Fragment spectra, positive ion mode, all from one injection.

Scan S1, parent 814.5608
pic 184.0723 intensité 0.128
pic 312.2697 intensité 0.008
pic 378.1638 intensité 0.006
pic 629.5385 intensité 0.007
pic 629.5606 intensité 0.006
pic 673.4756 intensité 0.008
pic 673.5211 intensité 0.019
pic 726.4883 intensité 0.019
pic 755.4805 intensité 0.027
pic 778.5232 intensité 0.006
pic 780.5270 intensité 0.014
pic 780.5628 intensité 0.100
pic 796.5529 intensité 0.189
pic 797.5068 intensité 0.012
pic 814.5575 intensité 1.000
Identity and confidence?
Best ion formula, uncertain: C44H81NO10P+. Class: Glycerophospholipids. Estimated probability 0.83. RT 4.5 min.
Peak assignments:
  814.5575: precursor
  796.5529: C44H79NO9P+ (H2O lost)
  755.4805: C41H72O10P+ (C3H9N lost)
  726.4883: C43H69NO6P+ (CH12O4 lost)
  184.0723: C5H15NO4P+

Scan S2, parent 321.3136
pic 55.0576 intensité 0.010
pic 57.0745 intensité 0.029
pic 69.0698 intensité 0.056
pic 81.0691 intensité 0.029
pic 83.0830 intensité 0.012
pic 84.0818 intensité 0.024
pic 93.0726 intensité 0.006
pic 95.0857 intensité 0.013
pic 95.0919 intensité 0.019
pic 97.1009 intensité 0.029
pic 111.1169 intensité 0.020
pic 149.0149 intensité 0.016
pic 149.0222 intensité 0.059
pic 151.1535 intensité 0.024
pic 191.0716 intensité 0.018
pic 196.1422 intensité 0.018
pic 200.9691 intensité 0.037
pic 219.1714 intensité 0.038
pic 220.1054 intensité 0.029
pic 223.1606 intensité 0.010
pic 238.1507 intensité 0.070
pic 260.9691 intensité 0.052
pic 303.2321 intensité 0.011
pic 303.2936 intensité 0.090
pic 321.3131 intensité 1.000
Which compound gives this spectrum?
By mass alone: 111.1169 C8H15+, 97.1009 C7H13+, 95.0857 C7H11+, 84.0818 C5H10N+, 81.0691 C6H9+, 69.0698 C5H9+. No formula scored well. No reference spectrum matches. RT 4.5 min.

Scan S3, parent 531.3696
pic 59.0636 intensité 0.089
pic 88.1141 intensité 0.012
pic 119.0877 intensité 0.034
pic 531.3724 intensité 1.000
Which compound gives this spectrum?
Best ion formula, uncertain: C31H52N2O3P+. Another ion of the same compound would help confirm this. RT 4.7 min.

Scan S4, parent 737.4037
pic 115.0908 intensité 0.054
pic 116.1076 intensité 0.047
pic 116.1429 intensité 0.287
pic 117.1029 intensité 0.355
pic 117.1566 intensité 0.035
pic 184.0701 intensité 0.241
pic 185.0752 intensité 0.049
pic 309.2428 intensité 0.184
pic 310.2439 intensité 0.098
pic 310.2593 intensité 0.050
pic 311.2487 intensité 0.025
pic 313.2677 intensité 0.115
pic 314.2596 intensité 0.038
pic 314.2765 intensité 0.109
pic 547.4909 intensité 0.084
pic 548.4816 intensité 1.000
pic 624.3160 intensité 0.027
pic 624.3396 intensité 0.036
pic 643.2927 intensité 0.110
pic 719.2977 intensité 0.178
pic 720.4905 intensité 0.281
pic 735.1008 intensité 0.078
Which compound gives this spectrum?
By mass alone: 117.1029 C5H13N2O+, 116.1429 C7H18N+. No formula scored well. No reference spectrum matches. RT 4.8 min.

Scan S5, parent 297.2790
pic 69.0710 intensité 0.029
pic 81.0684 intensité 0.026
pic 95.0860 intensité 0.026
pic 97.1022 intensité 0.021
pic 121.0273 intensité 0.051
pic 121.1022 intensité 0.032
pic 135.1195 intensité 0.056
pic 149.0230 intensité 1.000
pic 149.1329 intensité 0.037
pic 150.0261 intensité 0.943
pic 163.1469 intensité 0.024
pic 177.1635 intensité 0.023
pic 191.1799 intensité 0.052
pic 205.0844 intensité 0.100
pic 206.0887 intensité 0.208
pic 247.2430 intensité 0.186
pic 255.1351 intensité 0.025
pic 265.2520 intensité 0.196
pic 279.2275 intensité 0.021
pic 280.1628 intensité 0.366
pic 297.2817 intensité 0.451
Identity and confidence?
The ion is C19H37O2+. Another ion of the same compound would help confirm this. Much of the strong signal is not assigned to this ion. RT 4.9 min.

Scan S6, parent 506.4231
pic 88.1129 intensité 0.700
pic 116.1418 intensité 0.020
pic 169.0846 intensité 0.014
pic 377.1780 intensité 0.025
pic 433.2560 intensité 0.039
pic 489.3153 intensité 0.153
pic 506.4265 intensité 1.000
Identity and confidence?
By mass alone: 88.1129 C5H14N+. Candidate ion formulas, none certain: C31H56NO4+ (score 0.31, explains 47%). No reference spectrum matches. RT 4.9 min.

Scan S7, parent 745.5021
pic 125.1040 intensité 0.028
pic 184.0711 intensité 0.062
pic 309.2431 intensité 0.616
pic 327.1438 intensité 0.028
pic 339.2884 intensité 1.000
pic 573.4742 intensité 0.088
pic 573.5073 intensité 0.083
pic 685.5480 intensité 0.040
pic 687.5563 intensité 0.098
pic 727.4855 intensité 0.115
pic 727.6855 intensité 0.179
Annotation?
Likely formula C40H73O10P ([M+H]+, ion C40H74O10P+). Class: Glycerophospholipids. Estimated probability 0.90. RT 5.0 min.
Peak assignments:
  727.4855: C40H72O9P+ (H2O lost)
  573.5073: C34H69O6+
  573.4742: C33H65O7+
  339.2884: C21H39O3+
  309.2431: C19H33O3+

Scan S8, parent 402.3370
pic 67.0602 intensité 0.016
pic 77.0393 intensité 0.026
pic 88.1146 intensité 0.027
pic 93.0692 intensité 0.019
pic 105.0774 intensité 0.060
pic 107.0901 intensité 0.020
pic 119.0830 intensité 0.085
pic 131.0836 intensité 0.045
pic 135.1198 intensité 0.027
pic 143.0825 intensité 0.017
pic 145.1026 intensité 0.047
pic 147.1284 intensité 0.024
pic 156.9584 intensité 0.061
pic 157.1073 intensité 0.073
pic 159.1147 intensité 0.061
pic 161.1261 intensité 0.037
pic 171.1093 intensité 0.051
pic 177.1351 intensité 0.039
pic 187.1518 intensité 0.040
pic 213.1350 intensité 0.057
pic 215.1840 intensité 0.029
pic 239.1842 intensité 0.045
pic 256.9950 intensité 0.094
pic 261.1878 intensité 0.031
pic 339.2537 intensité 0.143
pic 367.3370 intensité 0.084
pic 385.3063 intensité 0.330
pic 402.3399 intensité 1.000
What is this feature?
By mass alone: 93.0692 C7H9+, 77.0393 C6H5+. No formula scored well. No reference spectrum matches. RT 5.0 min.

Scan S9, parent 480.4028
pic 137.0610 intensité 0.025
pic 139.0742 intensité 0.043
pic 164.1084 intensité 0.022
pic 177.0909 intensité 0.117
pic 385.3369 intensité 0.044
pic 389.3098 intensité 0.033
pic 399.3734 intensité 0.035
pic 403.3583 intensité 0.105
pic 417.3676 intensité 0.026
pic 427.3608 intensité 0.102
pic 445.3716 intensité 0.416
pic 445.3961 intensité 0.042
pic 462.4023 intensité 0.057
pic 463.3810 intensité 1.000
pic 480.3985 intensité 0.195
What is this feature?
Best ion formula, uncertain: C29H54NO4+. Another ion of the same compound would help confirm this. Estimated probability 0.81. RT 5.3 min.
Peak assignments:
  480.3985: precursor
  463.3810: C29H51O4+ (NH3 lost)
  403.3583: C27H47O2+ (C2H7NO2 lost)
  177.0909: C11H13O2+
  139.0742: C8H11O2+

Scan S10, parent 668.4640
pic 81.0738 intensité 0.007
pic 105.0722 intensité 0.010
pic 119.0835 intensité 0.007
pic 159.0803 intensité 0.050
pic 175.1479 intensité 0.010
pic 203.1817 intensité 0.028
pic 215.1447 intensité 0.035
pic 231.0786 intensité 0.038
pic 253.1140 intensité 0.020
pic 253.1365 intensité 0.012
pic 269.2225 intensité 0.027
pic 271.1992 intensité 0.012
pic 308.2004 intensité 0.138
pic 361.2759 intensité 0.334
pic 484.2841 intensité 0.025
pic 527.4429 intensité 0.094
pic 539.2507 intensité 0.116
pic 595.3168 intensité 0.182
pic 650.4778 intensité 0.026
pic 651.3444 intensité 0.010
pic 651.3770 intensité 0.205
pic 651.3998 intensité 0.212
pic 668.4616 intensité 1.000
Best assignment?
A weak lead: PE O-32:5, C37H66NO7P, [M+H]+. RT 5.4 min.

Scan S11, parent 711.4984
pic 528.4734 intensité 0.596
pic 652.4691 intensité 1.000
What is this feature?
Best ion formula, uncertain: C42H67N2O7+. Another ion of the same compound would help confirm this. Estimated probability 0.63. RT 5.4 min.
Peak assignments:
  652.4691: C41H64O6+•

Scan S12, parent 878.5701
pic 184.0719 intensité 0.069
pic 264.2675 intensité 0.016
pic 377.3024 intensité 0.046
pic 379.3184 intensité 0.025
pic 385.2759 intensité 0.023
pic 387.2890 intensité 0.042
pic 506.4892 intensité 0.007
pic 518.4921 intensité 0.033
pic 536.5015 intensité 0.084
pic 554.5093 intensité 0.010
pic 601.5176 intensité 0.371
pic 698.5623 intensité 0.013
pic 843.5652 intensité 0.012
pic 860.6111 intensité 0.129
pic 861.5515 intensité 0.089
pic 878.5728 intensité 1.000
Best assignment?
Best ion formula, uncertain: C45H85NO13P+. A better scan would help confirm this. Estimated probability 0.85. RT 5.6 min.
Peak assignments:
  878.5728: precursor
  861.5515: C45H82O13P+ (NH3 lost)
  601.5176: C39H69O4+
  536.5015: C34H66NO3+
  518.4921: C34H64NO2+
  387.2890: C25H39O3+
  379.3184: C24H43O3+
  377.3024: C24H41O3+
  264.2675: C18H34N+
  184.0719: C5H15NO4P+

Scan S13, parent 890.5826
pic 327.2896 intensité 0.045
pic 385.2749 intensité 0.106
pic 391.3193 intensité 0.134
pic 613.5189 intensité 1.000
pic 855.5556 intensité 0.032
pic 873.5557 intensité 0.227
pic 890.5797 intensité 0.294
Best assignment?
Likely formula C46H81O13P ([M+NH4]+, ion C46H85NO13P+). A better scan would help confirm this. Estimated probability 0.74. RT 5.6 min.
Peak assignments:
  890.5797: precursor
  613.5189: C40H69O4+
  391.3193: C25H43O3+
  385.2749: C25H37O3+
  327.2896: C20H39O3+

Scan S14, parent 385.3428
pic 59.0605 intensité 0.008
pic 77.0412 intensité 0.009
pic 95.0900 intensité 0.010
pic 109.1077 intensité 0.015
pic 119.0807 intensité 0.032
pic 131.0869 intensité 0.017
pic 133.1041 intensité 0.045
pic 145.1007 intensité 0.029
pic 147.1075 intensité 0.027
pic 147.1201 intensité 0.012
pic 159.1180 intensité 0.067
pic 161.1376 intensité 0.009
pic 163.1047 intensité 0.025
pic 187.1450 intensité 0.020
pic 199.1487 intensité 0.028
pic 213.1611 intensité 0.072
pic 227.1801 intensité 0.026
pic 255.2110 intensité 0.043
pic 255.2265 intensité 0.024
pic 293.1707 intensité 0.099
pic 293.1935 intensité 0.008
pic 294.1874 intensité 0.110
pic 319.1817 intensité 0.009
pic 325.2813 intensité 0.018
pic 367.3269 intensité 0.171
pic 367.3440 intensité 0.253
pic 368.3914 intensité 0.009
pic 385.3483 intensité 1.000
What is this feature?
By mass alone: 145.1007 C11H13+, 119.0807 C4H11N2O2+. No formula scored well. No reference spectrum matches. RT 5.6 min.

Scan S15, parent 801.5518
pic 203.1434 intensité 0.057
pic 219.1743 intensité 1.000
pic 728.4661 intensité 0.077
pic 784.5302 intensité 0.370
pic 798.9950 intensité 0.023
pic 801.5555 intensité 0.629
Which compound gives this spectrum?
[M+NH4]+ of C48H69N3O6; best candidate, uncertain: Irganox 3114, CC(C)(C)c1cc(Cn2c(=O)n(Cc3cc(C(C)(C)C)c(O)c(C(C)(C)C)c3)c(=O)n(Cc3cc(C(C)(C)C)c(O)c(C(C)(C)C)c3)c2=O)cc(C(C)(C)C)c1O. Estimated probability 0.66. RT 5.7 min.
Ranked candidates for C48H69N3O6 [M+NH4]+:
  Irganox 3114, CC(C)(C)c1cc(Cn2c(=O)n(Cc3cc(C(C)(C)C)c(O)c(C(C)(C)C)c3)c(=O)n(Cc3cc(C(C)(C)C)c(O)c(C(C)(C)C)c3)c2=O)cc(C(C)(C)C)c1O (0.66)
  not listed (0.34)
Peak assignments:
  801.5555: precursor
  784.5302: C48H70N3O6+ (NH3 lost)
  728.4661: C44H62N3O6+ (C4H11N lost)
  219.1743: C15H23O+
  203.1434: C14H19O+

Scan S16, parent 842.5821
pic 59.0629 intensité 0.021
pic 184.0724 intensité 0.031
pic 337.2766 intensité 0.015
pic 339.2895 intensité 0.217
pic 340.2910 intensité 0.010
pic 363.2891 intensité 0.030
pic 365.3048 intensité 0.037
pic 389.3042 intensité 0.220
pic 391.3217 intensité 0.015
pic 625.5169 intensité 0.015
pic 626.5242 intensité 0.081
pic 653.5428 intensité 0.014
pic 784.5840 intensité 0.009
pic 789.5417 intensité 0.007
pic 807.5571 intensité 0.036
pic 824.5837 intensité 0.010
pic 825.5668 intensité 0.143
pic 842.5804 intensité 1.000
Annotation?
Best ion formula, uncertain: C46H83NO10P+. The selected precursor is its M+2 isotope peak. Estimated probability 0.59. RT 5.7 min.

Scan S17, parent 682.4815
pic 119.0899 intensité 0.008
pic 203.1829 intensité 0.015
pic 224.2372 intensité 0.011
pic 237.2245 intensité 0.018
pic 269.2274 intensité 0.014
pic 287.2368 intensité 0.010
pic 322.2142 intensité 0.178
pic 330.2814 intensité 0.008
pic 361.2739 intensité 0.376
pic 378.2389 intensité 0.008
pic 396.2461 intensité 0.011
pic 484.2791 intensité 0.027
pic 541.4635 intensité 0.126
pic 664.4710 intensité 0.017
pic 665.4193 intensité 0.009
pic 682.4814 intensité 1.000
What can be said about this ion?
Best ion formula, uncertain: C38H69NO7P+. RT 5.7 min.
Peak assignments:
  682.4814: precursor
  664.4710: C38H67NO6P+ (H2O lost)
  541.4635: C36H61O3+
  484.2791: C25H43NO6P+
  361.2739: C23H37O3+

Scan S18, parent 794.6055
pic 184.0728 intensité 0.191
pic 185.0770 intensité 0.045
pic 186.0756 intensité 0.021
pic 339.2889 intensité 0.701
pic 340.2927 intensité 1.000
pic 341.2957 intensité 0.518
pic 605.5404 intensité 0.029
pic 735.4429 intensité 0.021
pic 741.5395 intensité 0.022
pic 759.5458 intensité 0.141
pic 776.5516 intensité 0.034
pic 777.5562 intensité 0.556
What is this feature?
Best ion formula, uncertain: C46H85NO7P+. The call may need more than this one scan. RT 5.7 min.

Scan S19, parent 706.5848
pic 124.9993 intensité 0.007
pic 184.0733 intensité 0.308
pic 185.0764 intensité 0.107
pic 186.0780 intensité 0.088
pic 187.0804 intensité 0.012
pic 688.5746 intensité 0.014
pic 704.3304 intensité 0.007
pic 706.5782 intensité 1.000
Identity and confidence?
Candidate ion formulas, none certain: C38H81N3O6P+ (score 0.37, explains 88%). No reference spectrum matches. RT 5.8 min.

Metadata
Organism: Homo sapiens
Material: cells
Medium: delipidated serum DMEM
Dose: 200 uM
Genotype: LOC antisense knockdown
Strain: HuH-7_Lok
Time: 24 hours
Method: positive mode QTOF
Treatment: BSA-oleic acid
Data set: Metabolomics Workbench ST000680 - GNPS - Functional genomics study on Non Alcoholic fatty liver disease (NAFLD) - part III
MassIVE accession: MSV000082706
